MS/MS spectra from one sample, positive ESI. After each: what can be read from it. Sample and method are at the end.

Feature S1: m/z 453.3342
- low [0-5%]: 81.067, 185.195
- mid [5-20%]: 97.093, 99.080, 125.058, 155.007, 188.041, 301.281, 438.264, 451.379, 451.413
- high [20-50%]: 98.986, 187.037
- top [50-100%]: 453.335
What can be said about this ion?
Ion formula probably C30H45O3+. This scan alone may not settle the call. Retention time: 552 s.

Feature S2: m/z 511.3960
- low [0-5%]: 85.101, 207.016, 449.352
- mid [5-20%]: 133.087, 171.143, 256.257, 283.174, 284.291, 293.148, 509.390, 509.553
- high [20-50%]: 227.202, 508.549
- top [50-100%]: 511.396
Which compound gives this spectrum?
Ion formula probably C28H56NaO6+. This scan alone may not settle the call. Retention time: 522 s.

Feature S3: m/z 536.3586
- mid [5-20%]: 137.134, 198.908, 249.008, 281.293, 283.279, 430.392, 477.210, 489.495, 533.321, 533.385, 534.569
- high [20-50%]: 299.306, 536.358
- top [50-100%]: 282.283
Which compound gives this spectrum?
Formula: undetermined. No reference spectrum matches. Retention time: 550 s.

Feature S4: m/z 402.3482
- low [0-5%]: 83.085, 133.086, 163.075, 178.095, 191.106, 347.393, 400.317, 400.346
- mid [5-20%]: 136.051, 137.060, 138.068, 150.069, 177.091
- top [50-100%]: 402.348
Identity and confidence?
Low-mass fragments fit 137.060 C8H9O2+, 83.085 C6H11+. Formula: undetermined. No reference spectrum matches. Retention time: 549 s.

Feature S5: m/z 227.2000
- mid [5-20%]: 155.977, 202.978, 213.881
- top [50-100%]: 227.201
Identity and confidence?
Ion formula probably C14H27O2+. Retention time: 537 s.

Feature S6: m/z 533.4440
- mid [5-20%]: 87.044 [C4H7O2+], 120.091, 133.082, 166.125, 196.967, 228.205, 233.176, 282.271, 341.337, 363.175, 392.361
- high [20-50%]: 227.197, 340.333
- top [50-100%]: 339.326 [C22H43O2+]
Identity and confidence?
C30H61O7+; most likely C30H60O7 as [M+H]+. No structure assigned. This scan alone may not settle the call. Confidence 0.70. Retention time: 520 s.

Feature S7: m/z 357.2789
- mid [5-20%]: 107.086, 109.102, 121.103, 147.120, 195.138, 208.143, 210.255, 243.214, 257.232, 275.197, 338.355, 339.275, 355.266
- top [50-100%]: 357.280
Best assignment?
Ion formula probably C24H37O2+. Retention time: 535 s.

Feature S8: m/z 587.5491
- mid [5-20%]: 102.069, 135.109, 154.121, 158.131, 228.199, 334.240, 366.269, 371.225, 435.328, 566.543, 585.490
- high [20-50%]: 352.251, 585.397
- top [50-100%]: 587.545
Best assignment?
Ion formula probably C36H72N2NaO2+. Another ion of the same compound would help confirm this. Retention time: 540 s.

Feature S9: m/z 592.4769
- mid [5-20%]: 115.111 [C7H15O+], 117.092, 175.132 [C9H19O3+], 200.174, 255.234, 256.240, 310.307, 311.292 [C20H39O2+], 335.243 [C17H35O6+], 589.380
- high [20-50%]: 339.325 [C22H43O2+]
- top [50-100%]: 199.171, 227.200 [C14H27O2+], 592.478 [precursor]
Identity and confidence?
Ion formula probably C32H66NO8+. Confidence 0.64. Retention time: 521 s.

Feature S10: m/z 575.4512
- mid [5-20%]: 97.105, 200.173, 228.203, 311.294 [C20H39O2+], 352.251, 353.262, 354.248, 559.472, 572.400, 573.362
- high [20-50%]: 171.139
- top [50-100%]: 199.170 [C12H23O2+], 227.202, 255.231 [C16H31O2+]
Best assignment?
Ion formula probably C32H63O8+. This scan alone may not settle the call. Confidence 0.79. Retention time: 524 s.

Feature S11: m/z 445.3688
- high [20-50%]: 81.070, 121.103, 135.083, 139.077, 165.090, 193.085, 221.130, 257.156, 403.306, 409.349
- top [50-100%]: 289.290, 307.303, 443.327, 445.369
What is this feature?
Ion formula probably C29H49O3+. This scan alone may not settle the call. Retention time: 539 s.

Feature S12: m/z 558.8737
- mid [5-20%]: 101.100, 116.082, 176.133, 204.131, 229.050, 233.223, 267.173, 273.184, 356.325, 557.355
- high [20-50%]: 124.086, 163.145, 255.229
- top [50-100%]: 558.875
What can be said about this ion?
Low-mass fragments fit 124.086 C6H10N3+. Formula: undetermined. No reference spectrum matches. Retention time: 548 s.

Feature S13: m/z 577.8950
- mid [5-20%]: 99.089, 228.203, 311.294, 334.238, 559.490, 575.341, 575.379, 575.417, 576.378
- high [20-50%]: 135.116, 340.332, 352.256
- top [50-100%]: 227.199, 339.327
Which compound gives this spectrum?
Low-mass fragments fit 135.116 C10H15+. Formula: undetermined. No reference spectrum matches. Retention time: 516 s.

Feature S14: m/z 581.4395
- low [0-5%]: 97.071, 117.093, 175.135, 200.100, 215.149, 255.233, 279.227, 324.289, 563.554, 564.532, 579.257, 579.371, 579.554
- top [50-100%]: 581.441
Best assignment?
Ion formula probably C32H62NaO7+. Another ion of the same compound would help confirm this. Retention time: 550 s.

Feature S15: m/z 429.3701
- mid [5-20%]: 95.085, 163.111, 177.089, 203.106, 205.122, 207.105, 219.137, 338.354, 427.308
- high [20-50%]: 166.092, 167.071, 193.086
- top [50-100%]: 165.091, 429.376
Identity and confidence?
Low-mass fragments fit 95.085 C7H11+. Formula: undetermined. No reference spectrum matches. Retention time: 556 s.

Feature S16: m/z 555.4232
- low [0-5%]: 117.072, 138.982, 199.168 [C12H23O2+], 200.175, 250.256, 283.262 [C18H35O2+], 291.230, 296.276, 297.309, 425.211, 530.320, 553.402
- mid [5-20%]: 227.200 [C14H27O2+]
- top [50-100%]: 555.424 [precursor]
What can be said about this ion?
Ion formula probably C30H60NaO7+. Confidence 0.63. Retention time: 520 s.

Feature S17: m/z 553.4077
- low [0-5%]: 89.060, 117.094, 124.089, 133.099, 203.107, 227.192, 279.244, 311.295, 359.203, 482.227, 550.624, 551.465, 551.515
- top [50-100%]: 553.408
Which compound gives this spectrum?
Ion formula probably C30H58NaO7+. This scan alone may not settle the call. Retention time: 526 s.

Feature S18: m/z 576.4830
- low [0-5%]: 187.130, 527.409, 573.421
- mid [5-20%]: 81.033 [C5H5O+], 117.094, 189.105, 199.168 [C12H23O2+], 214.142 [C11H20NO3+], 228.206, 271.228 [C16H31O3+], 310.312, 573.353, 574.365
- top [50-100%]: 227.201 [C14H27O2+]
Annotation?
Ion formula probably C32H66NO7+. Confidence 0.59. Retention time: 553 s.

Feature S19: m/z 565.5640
- low [0-5%]: 252.135
- mid [5-20%]: 87.045, 117.090 [C6H13O2+], 281.294 [C18H37N2+], 283.282, 298.280, 300.311, 309.327 [C20H41N2+], 311.314, 562.324
- high [20-50%]: 299.307
- top [50-100%]: 282.280 [C18H36NO+], 310.311 [C20H40NO+], 565.565 [precursor]
Annotation?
Likely N-[2-(hexadecanoylamino)ethyl]octadecanamide, CCCCCCCCCCCCCCCCCC(=O)NCCNC(=O)CCCCCCCCCCCCCCC or a close isomer (C36H72N2O2, [M+H]+). This scan alone may not settle the call. Confidence 0.73. Retention time: 531 s.
Candidates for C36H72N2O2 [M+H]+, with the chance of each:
  73% N-[2-(hexadecanoylamino)ethyl]octadecanamide, CCCCCCCCCCCCCCCCCC(=O)NCCNC(=O)CCCCCCCCCCCCCCC
  27% none of these

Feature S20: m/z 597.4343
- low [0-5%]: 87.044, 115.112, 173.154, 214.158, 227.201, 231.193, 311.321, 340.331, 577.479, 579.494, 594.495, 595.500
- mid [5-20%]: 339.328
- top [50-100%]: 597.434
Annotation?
Ion formula probably C32H62NaO8+. Another ion of the same compound would help confirm this. Retention time: 520 s.

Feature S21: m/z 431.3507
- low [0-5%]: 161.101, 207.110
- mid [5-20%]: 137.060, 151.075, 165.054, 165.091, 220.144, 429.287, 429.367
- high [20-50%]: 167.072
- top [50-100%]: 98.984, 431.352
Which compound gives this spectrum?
Ion formula probably C28H47O3+. This scan alone may not settle the call. Retention time: 551 s.

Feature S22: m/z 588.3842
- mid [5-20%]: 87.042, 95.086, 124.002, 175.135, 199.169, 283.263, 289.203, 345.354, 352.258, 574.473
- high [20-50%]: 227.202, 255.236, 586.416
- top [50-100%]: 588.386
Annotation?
Low-mass fragments fit 95.086 C7H11+. Formula: undetermined. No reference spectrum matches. Retention time: 518 s.

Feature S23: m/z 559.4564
- mid [5-20%]: 87.043 [C4H7O2+], 124.086, 199.170 [C12H23O2+], 228.205, 255.234
- top [50-100%]: 227.201 [C14H27O2+]
What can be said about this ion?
The ion is C32H63O7+. This scan alone may not settle the call. Confidence 0.96. Retention time: 552 s.

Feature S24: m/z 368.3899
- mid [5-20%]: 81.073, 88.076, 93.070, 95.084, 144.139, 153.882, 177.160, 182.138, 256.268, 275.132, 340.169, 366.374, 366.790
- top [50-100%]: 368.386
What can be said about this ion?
Ion formula probably C24H50NO+. This scan alone may not settle the call. Retention time: 533 s.

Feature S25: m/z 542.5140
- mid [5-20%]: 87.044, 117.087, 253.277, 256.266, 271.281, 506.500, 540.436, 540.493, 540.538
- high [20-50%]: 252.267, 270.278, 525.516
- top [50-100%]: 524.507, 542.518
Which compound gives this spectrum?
Low-mass fragments fit 87.044 C4H7O2+. Formula: undetermined. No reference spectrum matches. Retention time: 545 s.

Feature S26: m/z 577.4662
- low [0-5%]: 124.007, 560.478
- mid [5-20%]: 199.169 [C12H23O2+], 228.204, 334.251, 341.336, 352.250, 353.149, 559.477, 575.381, 577.473 [precursor]
- high [20-50%]: 340.330
- top [50-100%]: 227.201 [C14H27O2+], 339.325 [C22H43O2+]
Which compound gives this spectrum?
Ion formula probably C32H65O8+. This scan alone may not settle the call. Confidence 0.79. Retention time: 517 s.

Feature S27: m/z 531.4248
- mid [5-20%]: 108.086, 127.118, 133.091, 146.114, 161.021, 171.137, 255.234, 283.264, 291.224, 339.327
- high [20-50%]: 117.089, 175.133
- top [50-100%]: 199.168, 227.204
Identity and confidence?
Ion formula probably C30H59O7+. Some main peaks are unassigned, so the spectrum may be mixed. Retention time: 525 s.

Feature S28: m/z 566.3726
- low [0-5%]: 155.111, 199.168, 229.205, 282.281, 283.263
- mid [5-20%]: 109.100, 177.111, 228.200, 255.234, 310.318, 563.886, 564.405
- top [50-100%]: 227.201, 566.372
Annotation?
Low-mass fragments fit 109.100 C8H13+. Formula: undetermined. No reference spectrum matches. Retention time: 518 s.

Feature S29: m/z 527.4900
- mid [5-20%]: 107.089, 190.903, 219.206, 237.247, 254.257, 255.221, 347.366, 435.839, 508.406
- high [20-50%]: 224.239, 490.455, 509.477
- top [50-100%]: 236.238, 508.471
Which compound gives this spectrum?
Tentative formulas, best first: C35H63N2O+ 0.49; C30H63N4O3+ 0.08. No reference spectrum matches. Retention time: 538 s.

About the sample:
Organism or sample type: Homo sapiens
MS platform: maXis impact HD
Sample: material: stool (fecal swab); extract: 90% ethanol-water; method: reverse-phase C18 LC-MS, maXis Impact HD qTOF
Dataset: American Gut Phase 1 - Metabolomics
